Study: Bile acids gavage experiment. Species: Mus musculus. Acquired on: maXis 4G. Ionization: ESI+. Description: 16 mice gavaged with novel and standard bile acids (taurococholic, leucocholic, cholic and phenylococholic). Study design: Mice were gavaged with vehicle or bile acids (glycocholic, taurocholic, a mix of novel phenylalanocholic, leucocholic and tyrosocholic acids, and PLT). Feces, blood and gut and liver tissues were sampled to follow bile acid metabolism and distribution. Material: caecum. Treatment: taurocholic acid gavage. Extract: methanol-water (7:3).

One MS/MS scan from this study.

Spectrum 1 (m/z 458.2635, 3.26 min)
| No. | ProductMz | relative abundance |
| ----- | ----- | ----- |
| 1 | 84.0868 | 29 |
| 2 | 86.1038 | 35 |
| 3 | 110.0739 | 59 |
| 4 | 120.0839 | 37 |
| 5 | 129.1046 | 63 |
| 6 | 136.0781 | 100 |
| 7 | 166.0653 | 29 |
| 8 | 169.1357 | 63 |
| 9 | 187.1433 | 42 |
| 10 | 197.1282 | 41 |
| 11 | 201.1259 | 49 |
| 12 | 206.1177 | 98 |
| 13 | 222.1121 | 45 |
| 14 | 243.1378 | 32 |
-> Ion formula probably C25H36N3O5+. A better scan would help confirm this.
